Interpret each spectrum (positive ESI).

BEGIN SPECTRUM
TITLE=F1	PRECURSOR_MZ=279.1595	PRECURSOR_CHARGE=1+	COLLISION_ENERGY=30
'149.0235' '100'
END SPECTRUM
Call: Tentatively Dibutyl phthalate, CCCCOC(=O)c1ccccc1C(=O)OCCCC or a related isomer (C16H22O4, [M+H]+). Class: Benzene and substituted derivatives. (p = 0.61). Elutes at 10.1 min.
Structure candidates for C16H22O4 [M+H]+, most likely first: Dibutyl phthalate, CCCCOC(=O)c1ccccc1C(=O)OCCCC (47%); Diisobutyl phthalate, CC(C)COC(=O)c1ccccc1C(=O)OCC(C)C (6%); Octyl hydrogen phthalate, CCCCCCCCOC(=O)c1ccccc1C(=O)O (5%); not listed (42%)
Peaks: m/z 149.0235 C8H5O3+

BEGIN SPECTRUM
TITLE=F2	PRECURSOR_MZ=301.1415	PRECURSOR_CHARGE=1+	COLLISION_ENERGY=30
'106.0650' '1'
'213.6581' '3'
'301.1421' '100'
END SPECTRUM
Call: Best ion formula, uncertain: C16H22NaO4+. A better scan would help confirm this. Elutes at 10.1 min.

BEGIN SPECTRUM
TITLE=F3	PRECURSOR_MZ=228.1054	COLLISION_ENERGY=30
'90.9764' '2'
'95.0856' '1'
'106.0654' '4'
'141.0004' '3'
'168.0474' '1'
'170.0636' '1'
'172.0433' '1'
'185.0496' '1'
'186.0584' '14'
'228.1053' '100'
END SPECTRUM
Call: Ranked ion formulas (unconfirmed): C11H18NO2S+, score 0.78. The first would be C11H17NO2S as [M+H]+. Assuming C11H18NO2S+: peaks explained: 186.0584 C8H12NO2S+, 172.0433 C7H10NO2S+, 170.0636 C8H12NOS+, 168.0474 C8H10NOS+, 141.0004 C6H5O2S+, 106.0654 C7H8N+, 95.0856 C7H11+. Neutral losses: C3H6 to 186.0584, C4H8 to 172.0433. Elutes at 10.2 min.

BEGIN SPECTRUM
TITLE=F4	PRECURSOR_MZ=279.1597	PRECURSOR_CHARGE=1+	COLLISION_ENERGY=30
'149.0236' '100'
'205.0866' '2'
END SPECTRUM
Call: Tentatively Dibutyl phthalate, CCCCOC(=O)c1ccccc1C(=O)OCCCC or a related isomer (C16H22O4, [M+H]+). (p = 0.61). Elutes at 10.2 min.
Structure candidates for C16H22O4 [M+H]+, most likely first: Dibutyl phthalate, CCCCOC(=O)c1ccccc1C(=O)OCCCC (47%); Diisobutyl phthalate, CC(C)COC(=O)c1ccccc1C(=O)OCC(C)C (6%); Octyl hydrogen phthalate, CCCCCCCCOC(=O)c1ccccc1C(=O)O (5%); not listed (42%)
Peaks: m/z 149.0236 C8H5O3+

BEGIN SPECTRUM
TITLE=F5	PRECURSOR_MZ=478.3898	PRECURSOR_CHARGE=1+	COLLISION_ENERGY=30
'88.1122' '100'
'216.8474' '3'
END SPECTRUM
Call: Composition C29H52NO4+; not identified further. Class: Steroids and steroid derivatives. (p = 0.91). Elutes at 10.3 min.
Peaks: m/z 88.1122 C5H14N+

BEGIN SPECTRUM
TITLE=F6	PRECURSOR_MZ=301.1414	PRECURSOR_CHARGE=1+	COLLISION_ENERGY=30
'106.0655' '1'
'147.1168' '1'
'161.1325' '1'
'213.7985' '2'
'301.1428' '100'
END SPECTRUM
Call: Composition C16H22NaO4+; not identified further. A better scan would help confirm this. Elutes at 10.3 min.

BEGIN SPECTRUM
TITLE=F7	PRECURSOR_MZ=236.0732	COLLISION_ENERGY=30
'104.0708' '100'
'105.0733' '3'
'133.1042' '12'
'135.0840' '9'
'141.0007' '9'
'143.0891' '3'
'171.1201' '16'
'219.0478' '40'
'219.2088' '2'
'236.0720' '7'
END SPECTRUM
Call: Neutral losses: NH3 to 219.0478. Fragments with one fitting formula: 104.0708 C4H10NO2+. Elutes at 10.5 min.

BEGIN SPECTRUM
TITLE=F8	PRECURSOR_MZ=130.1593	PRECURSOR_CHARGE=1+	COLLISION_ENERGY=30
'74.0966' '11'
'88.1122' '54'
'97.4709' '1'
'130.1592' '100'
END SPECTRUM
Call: Composition C8H20N+; not identified further. Class: Organonitrogen compounds. (p = 1.00). Elutes at 10.5 min.
Peaks: m/z 74.0966 C4H12N+; m/z 88.1122 C5H14N+; m/z 130.1592 C8H20N+ (precursor)

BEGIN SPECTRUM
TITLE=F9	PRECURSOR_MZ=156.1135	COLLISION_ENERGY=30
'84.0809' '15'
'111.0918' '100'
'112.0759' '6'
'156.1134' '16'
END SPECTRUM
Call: C7H14N3O+; most likely C7H13N3O as [M+H]+. No structure assigned. Class: Carboxylic acids and derivatives. (p = 0.71). Elutes at 10.6 min.
Peaks: m/z 84.0809 C5H10N+; m/z 111.0918 C6H11N2+; m/z 112.0759 C6H10NO+; m/z 156.1134 C7H14N3O+ (precursor)

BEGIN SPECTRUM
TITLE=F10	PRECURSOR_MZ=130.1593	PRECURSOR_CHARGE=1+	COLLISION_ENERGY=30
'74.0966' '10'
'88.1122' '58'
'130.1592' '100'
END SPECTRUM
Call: Composition C8H20N+; not identified further. (p = 1.00). Elutes at 10.7 min.
Peaks: m/z 74.0966 C4H12N+; m/z 88.1122 C5H14N+; m/z 130.1592 C8H20N+ (precursor)

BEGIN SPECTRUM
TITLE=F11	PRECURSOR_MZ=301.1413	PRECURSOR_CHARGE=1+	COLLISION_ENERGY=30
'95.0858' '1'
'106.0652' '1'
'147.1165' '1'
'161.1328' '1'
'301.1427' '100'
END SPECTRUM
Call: Best ion formula, uncertain: C16H22NaO4+. A better scan would help confirm this. (p = 0.90). Elutes at 10.7 min.
Structure candidates for C16H22O4 [M+Na]+, most likely first: Dibutyl phthalate, CCCCOC(=O)c1ccccc1C(=O)OCCCC (33%); ditert-butyl benzene-1,4-dicarboxylate, CC(C)(C)OC(=O)c1ccc(C(=O)OC(C)(C)C)cc1 (3%); not listed (64%)
Peaks: m/z 95.0858 C7H11+; m/z 147.1165 C11H15+; m/z 161.1328 C12H17+; m/z 301.1427 C16H22NaO4+ (precursor)

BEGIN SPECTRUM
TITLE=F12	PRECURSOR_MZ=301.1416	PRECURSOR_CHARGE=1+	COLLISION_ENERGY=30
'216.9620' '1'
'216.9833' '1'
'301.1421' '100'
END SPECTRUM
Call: Best ion formula, uncertain: C16H22NaO4+. A better scan would help confirm this. Elutes at 10.9 min.

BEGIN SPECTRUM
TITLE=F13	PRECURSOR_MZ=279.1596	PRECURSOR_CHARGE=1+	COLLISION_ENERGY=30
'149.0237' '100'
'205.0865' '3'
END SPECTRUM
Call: Tentatively Dibutyl phthalate, CCCCOC(=O)c1ccccc1C(=O)OCCCC or a related isomer (C16H22O4, [M+H]+). Class: Benzene and substituted derivatives. (p = 0.61). Elutes at 10.9 min.
Structure candidates for C16H22O4 [M+H]+, most likely first: Dibutyl phthalate, CCCCOC(=O)c1ccccc1C(=O)OCCCC (47%); Diisobutyl phthalate, CC(C)COC(=O)c1ccccc1C(=O)OCC(C)C (5%); Octyl hydrogen phthalate, CCCCCCCCOC(=O)c1ccccc1C(=O)O (4%); not listed (44%)
Peaks: m/z 149.0237 C8H5O3+

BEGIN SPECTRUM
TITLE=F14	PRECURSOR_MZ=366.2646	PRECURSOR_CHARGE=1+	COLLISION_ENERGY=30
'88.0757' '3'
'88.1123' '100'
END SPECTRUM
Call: Best ion formula, uncertain: C21H36NO4+. (p = 0.51). Elutes at 11.0 min.
Peaks: m/z 88.1123 C5H14N+

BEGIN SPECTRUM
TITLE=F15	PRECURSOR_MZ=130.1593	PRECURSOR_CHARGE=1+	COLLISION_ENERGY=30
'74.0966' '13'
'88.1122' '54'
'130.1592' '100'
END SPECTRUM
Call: Composition C8H20N+; not identified further. Class: Organonitrogen compounds. (p = 1.00). Elutes at 11.0 min.
Peaks: m/z 74.0966 C4H12N+; m/z 88.1122 C5H14N+; m/z 130.1592 C8H20N+ (precursor)

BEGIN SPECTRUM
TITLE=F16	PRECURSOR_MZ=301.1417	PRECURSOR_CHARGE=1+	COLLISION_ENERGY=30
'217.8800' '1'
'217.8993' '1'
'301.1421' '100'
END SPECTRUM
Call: Best ion formula, uncertain: C16H22NaO4+. A better scan would help confirm this. Elutes at 11.1 min.

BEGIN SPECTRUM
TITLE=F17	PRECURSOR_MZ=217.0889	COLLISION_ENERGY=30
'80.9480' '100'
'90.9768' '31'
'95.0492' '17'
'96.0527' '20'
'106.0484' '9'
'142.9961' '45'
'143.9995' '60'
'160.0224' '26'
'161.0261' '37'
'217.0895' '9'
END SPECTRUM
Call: Neutral losses: C4H8 to 161.0261. Fragments with one fitting formula: 95.0492 C6H7O+. Elutes at 11.1 min.

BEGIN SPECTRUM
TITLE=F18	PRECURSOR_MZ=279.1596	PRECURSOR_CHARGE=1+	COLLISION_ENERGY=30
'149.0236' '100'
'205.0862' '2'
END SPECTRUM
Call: Tentatively Dibutyl phthalate, CCCCOC(=O)c1ccccc1C(=O)OCCCC or a related isomer (C16H22O4, [M+H]+). Class: Benzene and substituted derivatives. (p = 0.61). Elutes at 11.1 min.
Structure candidates for C16H22O4 [M+H]+, most likely first: Dibutyl phthalate, CCCCOC(=O)c1ccccc1C(=O)OCCCC (47%); Diisobutyl phthalate, CC(C)COC(=O)c1ccccc1C(=O)OCC(C)C (6%); Octyl hydrogen phthalate, CCCCCCCCOC(=O)c1ccccc1C(=O)O (5%); not listed (42%)
Peaks: m/z 149.0236 C8H5O3+

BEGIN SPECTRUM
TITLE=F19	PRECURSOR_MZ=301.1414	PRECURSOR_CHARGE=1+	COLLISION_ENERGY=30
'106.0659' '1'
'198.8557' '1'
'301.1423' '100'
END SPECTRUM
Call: Best ion formula, uncertain: C16H22NaO4+. A better scan would help confirm this. Elutes at 11.1 min.

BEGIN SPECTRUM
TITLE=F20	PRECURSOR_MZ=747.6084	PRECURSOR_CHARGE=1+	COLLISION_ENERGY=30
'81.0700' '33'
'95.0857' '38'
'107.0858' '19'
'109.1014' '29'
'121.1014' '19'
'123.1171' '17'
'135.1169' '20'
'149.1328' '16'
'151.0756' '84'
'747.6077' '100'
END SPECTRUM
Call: Ranked ion formulas (unconfirmed): C53H79O2+, score 0.81. The first would be C53H78O2 as [M+H]+. Assuming C53H79O2+: assigned ions: 151.0756 C9H11O2+, 149.1328 C11H17+, 135.1169 C10H15+, 123.1171 C9H15+, 121.1014 C9H13+, 109.1014 C8H13+, 107.0858 C8H11+, 95.0857 C7H11+, 81.0700 C6H9+. Elutes at 11.2 min.

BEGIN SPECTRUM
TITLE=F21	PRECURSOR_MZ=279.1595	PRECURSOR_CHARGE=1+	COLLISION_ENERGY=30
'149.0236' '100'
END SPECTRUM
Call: Tentatively Dibutyl phthalate, CCCCOC(=O)c1ccccc1C(=O)OCCCC or a related isomer (C16H22O4, [M+H]+). Class: Benzene and substituted derivatives. (p = 0.61). Elutes at 11.2 min.
Structure candidates for C16H22O4 [M+H]+, most likely first: Dibutyl phthalate, CCCCOC(=O)c1ccccc1C(=O)OCCCC (47%); Diisobutyl phthalate, CC(C)COC(=O)c1ccccc1C(=O)OCC(C)C (4%); Octyl hydrogen phthalate, CCCCCCCCOC(=O)c1ccccc1C(=O)O (4%); not listed (45%)
Peaks: m/z 149.0236 C8H5O3+

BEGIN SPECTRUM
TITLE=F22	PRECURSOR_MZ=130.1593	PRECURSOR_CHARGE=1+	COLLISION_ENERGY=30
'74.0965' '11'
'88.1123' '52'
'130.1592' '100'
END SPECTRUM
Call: Composition C8H20N+; not identified further. Class: Organonitrogen compounds. (p = 1.00). Elutes at 11.2 min.
Peaks: m/z 74.0965 C4H12N+; m/z 88.1123 C5H14N+; m/z 130.1592 C8H20N+ (precursor)

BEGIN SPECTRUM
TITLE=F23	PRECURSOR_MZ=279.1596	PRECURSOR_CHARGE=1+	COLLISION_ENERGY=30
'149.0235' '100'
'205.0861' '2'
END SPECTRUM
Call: Tentatively Dibutyl phthalate, CCCCOC(=O)c1ccccc1C(=O)OCCCC or a related isomer (C16H22O4, [M+H]+). Class: Benzene and substituted derivatives. (p = 0.63). Elutes at 11.4 min.
Structure candidates for C16H22O4 [M+H]+, most likely first: Dibutyl phthalate, CCCCOC(=O)c1ccccc1C(=O)OCCCC (48%); Diisobutyl phthalate, CC(C)COC(=O)c1ccccc1C(=O)OCC(C)C (7%); Octyl hydrogen phthalate, CCCCCCCCOC(=O)c1ccccc1C(=O)O (6%); not listed (39%)
Peaks: m/z 149.0235 C8H5O3+

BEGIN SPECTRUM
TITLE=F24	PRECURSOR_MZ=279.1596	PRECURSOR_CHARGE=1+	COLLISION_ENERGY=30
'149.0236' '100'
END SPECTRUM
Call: Tentatively Dibutyl phthalate, CCCCOC(=O)c1ccccc1C(=O)OCCCC or a related isomer (C16H22O4, [M+H]+). Class: Benzene and substituted derivatives. (p = 0.61). Elutes at 11.5 min.
Structure candidates for C16H22O4 [M+H]+, most likely first: Dibutyl phthalate, CCCCOC(=O)c1ccccc1C(=O)OCCCC (47%); Diisobutyl phthalate, CC(C)COC(=O)c1ccccc1C(=O)OCC(C)C (7%); Octyl hydrogen phthalate, CCCCCCCCOC(=O)c1ccccc1C(=O)O (5%); not listed (41%)
Peaks: m/z 149.0236 C8H5O3+

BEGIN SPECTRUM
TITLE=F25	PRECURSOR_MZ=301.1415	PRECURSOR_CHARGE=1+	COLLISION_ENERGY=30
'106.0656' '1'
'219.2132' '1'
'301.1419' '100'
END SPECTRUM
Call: Composition C16H22NaO4+; not identified further. A better scan would help confirm this. Elutes at 11.5 min.

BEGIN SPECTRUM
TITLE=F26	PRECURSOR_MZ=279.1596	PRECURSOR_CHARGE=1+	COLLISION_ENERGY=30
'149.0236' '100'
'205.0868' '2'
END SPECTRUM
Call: Tentatively Dibutyl phthalate, CCCCOC(=O)c1ccccc1C(=O)OCCCC or a related isomer (C16H22O4, [M+H]+). Class: Benzene and substituted derivatives. (p = 0.61). Elutes at 11.6 min.
Structure candidates for C16H22O4 [M+H]+, most likely first: Dibutyl phthalate, CCCCOC(=O)c1ccccc1C(=O)OCCCC (48%); Diisobutyl phthalate, CC(C)COC(=O)c1ccccc1C(=O)OCC(C)C (6%); Octyl hydrogen phthalate, CCCCCCCCOC(=O)c1ccccc1C(=O)O (5%); not listed (41%)
Peaks: m/z 149.0236 C8H5O3+

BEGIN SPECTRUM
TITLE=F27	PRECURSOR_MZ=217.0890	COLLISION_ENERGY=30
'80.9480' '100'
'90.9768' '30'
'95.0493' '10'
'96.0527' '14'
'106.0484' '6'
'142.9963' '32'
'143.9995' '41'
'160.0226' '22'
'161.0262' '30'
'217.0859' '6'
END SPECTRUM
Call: Neutral losses: C4H8 to 161.0262. Fragments with one fitting formula: 95.0493 C6H7O+. Elutes at 11.6 min.

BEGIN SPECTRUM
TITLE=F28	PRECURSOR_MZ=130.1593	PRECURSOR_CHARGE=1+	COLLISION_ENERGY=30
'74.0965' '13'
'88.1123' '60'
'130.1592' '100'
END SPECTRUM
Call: Composition C8H20N+; not identified further. Class: Organonitrogen compounds. (p = 1.00). Elutes at 11.6 min.
Peaks: m/z 74.0965 C4H12N+; m/z 88.1123 C5H14N+; m/z 130.1592 C8H20N+ (precursor)

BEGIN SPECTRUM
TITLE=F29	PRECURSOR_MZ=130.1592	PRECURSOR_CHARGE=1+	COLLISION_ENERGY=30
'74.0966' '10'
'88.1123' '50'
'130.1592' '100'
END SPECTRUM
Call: Composition C8H20N+; not identified further. (p = 1.00). Elutes at 11.7 min.
Peaks: m/z 74.0966 C4H12N+; m/z 88.1123 C5H14N+; m/z 130.1592 C8H20N+ (precursor)

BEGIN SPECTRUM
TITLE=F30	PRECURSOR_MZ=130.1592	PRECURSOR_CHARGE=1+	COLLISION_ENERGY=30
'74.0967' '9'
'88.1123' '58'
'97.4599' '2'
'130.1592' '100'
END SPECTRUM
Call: Composition C8H20N+; not identified further. (p = 1.00). Elutes at 11.8 min.
Peaks: m/z 74.0967 C4H12N+; m/z 88.1123 C5H14N+; m/z 130.1592 C8H20N+ (precursor)

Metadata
Organism or sample type: Arabidopsis thaliana
MS platform: Thermo Q Exactive HF hybrid Orbitrap
Sample: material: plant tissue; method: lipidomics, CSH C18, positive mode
Project: Arabidopsis Nit1 knockout metabolomics
Accession: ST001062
